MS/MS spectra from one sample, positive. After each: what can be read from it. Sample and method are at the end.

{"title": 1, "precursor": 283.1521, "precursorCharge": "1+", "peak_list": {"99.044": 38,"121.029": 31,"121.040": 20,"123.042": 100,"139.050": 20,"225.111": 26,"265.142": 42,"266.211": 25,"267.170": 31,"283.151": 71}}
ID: Losses from the precursor: H2O to 265.142. Fragments with one fitting formula: 99.044 C5H7O2+. Eluted at 2.5 min.

{"title": 2, "precursor": 279.1382, "precursorCharge": "1+", "peak_list": {"121.040": 7,"211.075": [17, "C14H11O2+ (C5H8 lost)"],"223.076": [10, "C15H11O2+ (C4H8 lost)"],"225.091": [16, "C15H13O2+ (C4H6 lost)"],"237.091": [31, "C16H13O2+ (C3H6 lost)"],"238.095": 8,"261.128": [33, "C19H17O+ (H2O lost)"],"262.130": 8,"263.140": 24,"279.139": [100, "precursor"]}}
ID: Ion C19H19O2+, likely [M+H]+ of C19H18O2; structure open. Confidence 0.88. Eluted at 2.5 min.
Structure candidates for C19H18O2 [M+H]+, most likely first: 25% Oc1ccc2cc1-c1cc(ccc1O)CCC=CC=CC2; 75% something else

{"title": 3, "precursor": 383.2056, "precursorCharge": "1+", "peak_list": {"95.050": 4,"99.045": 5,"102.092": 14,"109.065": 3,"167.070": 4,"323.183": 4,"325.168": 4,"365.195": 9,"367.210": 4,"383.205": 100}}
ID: Losses from the precursor: H2O to 365.195. Fragments with one fitting formula: 109.065 C7H9O+, 102.092 C5H12NO+, 99.045 C5H7O2+, 95.050 C6H7O+. Tentative formulas, best first: C14H32N4O6P+ (72% of fragment height). Eluted at 2.3 min.

{"title": 4, "precursor": 383.2054, "precursorCharge": "1+", "peak_list": {"89.061": 6,"95.050": [6, "C6H7O+"],"99.044": [10, "C5H7O2+"],"109.065": [8, "C7H9O+"],"165.091": [6, "C10H13O2+"],"181.050": [9, "C9H9O4+"],"251.129": 6,"323.183": [7, "C16H28NaO5+ (C2H4O2 lost)"],"365.194": [15, "C18H30NaO6+ (H2O lost)"],"383.204": [100, "precursor"]}}
ID: Best ion formula, uncertain: C18H32NaO7+. Confidence 0.57. Eluted at 2.6 min.

{"title": 5, "precursor": 283.1525, "precursorCharge": "1+", "peak_list": {"95.050": [19, "C6H7O+"],"99.044": [29, "C5H7O2+"],"121.029": [22, "C7H5O2+"],"123.044": [47, "C7H7O2+"],"165.091": [20, "C10H13O2+"],"225.111": 24,"247.133": 18,"251.125": [42, "C12H20NaO4+ (CH4O lost)"],"265.142": [32, "C13H22NaO4+ (H2O lost)"],"283.151": [100, "precursor"]}}
ID: Best ion formula, uncertain: C13H24NaO5+. A better scan would help confirm this. Confidence 0.75. Eluted at 2.4 min.

{"title": 6, "precursor": 181.0495, "precursorCharge": "1+", "peak_list": {"85.029": [6, "C4H5O2+ (C5H4O2 lost)"],"95.050": [5, "C6H7O+ (C3H2O3 lost)"],"97.065": [4, "C6H9O+ (C3O3 lost)"],"110.037": [4, "C6H6O2+•"],"111.045": [3, "C6H7O2+ (C3H2O2 lost)"],"125.060": [4, "C7H9O2+ (C2O2 lost)"],"142.026": [3, "C6H6O4+•"],"153.055": [4, "C8H9O3+ (CO lost)"],"171.065": 19,"181.049": [100, "precursor"]}}
ID: [M+H-H2O]+ of C9H10O5; best candidate, uncertain: Syringic acid, COc1cc(C(=O)O)cc(OC)c1O. Confidence 0.57. Eluted at 2.6 min.
Structure candidates for C9H10O5 [M+H-H2O]+, most likely first: 57% Syringic acid, COc1cc(C(=O)O)cc(OC)c1O; 4% 3-Hydroxy-4,5-dimethoxybenzoic acid, COc1cc(C(=O)O)cc(O)c1OC; 39% something else

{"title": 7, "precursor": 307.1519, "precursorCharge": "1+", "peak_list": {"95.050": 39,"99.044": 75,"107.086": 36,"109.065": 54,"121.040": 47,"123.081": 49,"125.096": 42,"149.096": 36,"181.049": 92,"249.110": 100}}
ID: Fragments with one fitting formula: 149.096 C10H13O+, 109.065 C7H9O+, 107.086 C8H11+, 99.044 C5H7O2+, 95.050 C6H7O+. Eluted at 2.6 min.

{"title": 8, "precursor": 323.1471, "precursorCharge": "1+", "peak_list": {"95.050": [5, "C6H7O+"],"99.044": [7, "C5H7O2+"],"109.065": [6, "C7H9O+"],"123.081": 5,"139.052": 5,"181.050": [9, "C9H9O4+"],"265.156": 6,"305.136": [16, "C15H22NaO5+ (H2O lost)"],"307.159": 6,"323.147": [100, "precursor"]}}
ID: Ion C15H24NaO6+, likely [M+Na]+ of C15H24O6; structure open. Confidence 0.83. Eluted at 2.4 min.

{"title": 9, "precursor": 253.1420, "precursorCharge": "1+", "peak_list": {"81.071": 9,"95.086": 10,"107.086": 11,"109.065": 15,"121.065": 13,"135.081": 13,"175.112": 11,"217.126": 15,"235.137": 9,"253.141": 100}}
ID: Fragments with one fitting formula: 121.065 C8H9O+, 109.065 C7H9O+, 107.086 C8H11+, 95.086 C7H11+, 81.071 C6H9+. Eluted at 2.6 min.

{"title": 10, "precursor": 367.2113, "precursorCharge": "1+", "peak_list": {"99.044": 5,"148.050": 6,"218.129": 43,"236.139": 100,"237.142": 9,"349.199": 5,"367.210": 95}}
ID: Best ion formula, uncertain: C20H31O6+. A better scan would help confirm this. Eluted at 2.7 min.

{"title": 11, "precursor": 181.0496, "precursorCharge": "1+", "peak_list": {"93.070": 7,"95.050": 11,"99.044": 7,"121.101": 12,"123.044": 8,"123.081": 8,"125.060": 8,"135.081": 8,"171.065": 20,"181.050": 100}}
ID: Composition C9H9O4+; not identified further. Eluted at 2.5 min.

{"title": 12, "precursor": 416.2279, "precursorCharge": "1+", "peak_list": {"81.071": [10, "C6H9+"],"86.097": [25, "C5H12N+"],"89.060": [16, "C4H9O2+"],"123.117": [28, "C9H15+"],"128.071": [13, "C6H10NO2+"],"133.086": [11, "C6H13O3+"],"145.050": [20, "C6H9O4+"],"167.070": [10, "C9H11O3+"],"202.107": [100, "C9H16NO4+"],"216.126": 27}}
ID: Ion C20H34NO8+, likely [M+H]+ of C20H33NO8; structure open. A better scan would help confirm this. Confidence 0.88. Eluted at 2.3 min.

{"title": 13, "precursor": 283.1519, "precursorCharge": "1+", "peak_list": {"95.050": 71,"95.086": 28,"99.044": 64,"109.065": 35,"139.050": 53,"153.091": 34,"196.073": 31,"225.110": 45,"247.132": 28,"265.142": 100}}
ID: Losses from the precursor: H2O to 265.142. Fragments with one fitting formula: 99.044 C5H7O2+, 95.086 C7H11+. Tentative formulas, best first: C13H24NaO5+ (81% of fragment height). Eluted at 2.3 min.

{"title": 14, "precursor": 295.1647, "precursorCharge": "1+", "peak_list": {"93.070": [8, "C7H9+"],"107.049": [9, "C7H7O+"],"121.040": [9, "C6H5N2O+"],"131.049": [9, "C9H7O+"],"133.065": [21, "C9H9O+"],"139.050": [100, "C6H7N2O2+"],"151.039": [12, "C8H7O3+"],"237.091": 17,"279.137": 16,"295.166": [87, "precursor"]}}
ID: Best ion formula, uncertain: C15H23N2O4+. A better scan would help confirm this. Confidence 0.70. Eluted at 2.6 min.

{"title": 15, "precursor": 290.2324, "precursorCharge": "1+", "peak_list": {"99.044": [17, "C5H7O2+"],"109.102": [49, "C8H13+"],"123.081": 24,"127.112": [56, "C8H15O+"],"139.039": 20,"151.112": [19, "C10H15O+"],"191.143": [17, "C13H19O+ (C2H13NO3 lost)"],"209.154": [54, "C13H21O2+ (C2H11NO2 lost)"],"227.164": [100, "C13H23O3+ (C2H9NO lost)"],"228.167": 19}}
ID: Ion C15H32NO4+, likely [M+NH4]+ of C15H28O4; structure open. Confidence 0.85. Eluted at 2.5 min.

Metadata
Study organism: Homo sapiens
Acquired on: Q Exactive
Preparation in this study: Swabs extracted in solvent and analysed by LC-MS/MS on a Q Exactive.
Sample metadata: area: passenger; material: car surface swab
Title: MS Group 3 through 3
Tags: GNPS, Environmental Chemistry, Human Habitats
